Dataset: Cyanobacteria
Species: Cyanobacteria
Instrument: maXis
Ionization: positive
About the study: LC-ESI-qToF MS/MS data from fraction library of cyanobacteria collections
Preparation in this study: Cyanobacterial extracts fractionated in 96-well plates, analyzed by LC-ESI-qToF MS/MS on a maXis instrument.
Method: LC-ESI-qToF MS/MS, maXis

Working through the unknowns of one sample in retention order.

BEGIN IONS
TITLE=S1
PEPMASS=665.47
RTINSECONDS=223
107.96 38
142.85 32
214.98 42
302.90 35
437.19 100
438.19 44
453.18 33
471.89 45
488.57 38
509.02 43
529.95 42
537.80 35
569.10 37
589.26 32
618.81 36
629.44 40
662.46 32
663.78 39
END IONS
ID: Ion formula probably C40H64NaO6+. What was isolated is the M+2 isotope of that ion.

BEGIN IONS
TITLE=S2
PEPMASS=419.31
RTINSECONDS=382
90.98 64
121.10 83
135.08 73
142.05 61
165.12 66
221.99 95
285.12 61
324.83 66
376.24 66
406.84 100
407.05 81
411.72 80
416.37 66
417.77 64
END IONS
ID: Ion formula probably C24H44NaO4+. This ion alone may not settle the call.

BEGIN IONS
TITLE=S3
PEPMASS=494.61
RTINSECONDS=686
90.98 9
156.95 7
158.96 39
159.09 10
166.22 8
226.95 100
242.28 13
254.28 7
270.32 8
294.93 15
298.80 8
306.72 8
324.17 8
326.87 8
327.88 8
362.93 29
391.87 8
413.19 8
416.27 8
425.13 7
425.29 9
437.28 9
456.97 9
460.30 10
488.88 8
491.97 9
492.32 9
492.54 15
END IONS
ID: Likely inorganic or metal-containing ion. This scan alone may not settle the call.

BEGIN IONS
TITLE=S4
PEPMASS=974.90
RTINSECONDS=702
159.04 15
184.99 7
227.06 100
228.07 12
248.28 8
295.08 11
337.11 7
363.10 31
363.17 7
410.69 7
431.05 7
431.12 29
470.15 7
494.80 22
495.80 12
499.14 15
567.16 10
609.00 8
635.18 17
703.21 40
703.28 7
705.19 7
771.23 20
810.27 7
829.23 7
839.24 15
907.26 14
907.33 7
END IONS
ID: Ion formula probably C62H120NO6+. This scan alone may not settle the call.

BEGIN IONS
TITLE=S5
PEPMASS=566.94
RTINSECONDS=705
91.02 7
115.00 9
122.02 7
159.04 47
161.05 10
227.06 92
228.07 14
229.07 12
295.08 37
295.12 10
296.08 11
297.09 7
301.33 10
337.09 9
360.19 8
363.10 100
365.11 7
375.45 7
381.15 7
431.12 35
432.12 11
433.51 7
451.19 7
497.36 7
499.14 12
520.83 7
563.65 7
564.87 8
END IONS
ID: Likely inorganic or metal-containing ion. This scan alone may not settle the call.

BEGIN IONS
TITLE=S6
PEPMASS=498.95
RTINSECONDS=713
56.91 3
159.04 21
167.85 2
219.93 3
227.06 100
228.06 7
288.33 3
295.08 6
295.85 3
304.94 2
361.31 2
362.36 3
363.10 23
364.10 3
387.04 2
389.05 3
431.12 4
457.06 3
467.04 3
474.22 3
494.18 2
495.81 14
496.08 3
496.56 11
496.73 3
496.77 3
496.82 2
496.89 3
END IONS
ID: Likely inorganic or metal-containing ion. This scan alone may not settle the call.

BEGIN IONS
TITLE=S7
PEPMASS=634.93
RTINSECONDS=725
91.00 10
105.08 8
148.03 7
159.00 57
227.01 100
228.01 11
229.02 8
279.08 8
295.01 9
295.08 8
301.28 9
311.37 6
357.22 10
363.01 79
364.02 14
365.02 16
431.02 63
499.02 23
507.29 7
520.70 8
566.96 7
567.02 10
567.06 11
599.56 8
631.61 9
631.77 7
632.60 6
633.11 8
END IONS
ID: Likely inorganic or metal-containing ion. This scan alone may not settle the call.

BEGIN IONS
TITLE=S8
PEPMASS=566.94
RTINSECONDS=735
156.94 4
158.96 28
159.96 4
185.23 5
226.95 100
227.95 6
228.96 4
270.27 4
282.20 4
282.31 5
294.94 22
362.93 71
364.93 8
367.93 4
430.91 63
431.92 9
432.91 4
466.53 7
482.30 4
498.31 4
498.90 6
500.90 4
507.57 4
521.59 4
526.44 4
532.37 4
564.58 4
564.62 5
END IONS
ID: Likely inorganic or metal-containing ion.

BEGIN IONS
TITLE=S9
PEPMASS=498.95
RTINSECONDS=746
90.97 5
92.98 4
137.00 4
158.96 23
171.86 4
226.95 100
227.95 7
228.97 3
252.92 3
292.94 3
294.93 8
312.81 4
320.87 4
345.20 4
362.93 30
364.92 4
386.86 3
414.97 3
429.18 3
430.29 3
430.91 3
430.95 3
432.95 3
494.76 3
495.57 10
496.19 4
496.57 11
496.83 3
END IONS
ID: Likely inorganic or metal-containing ion.
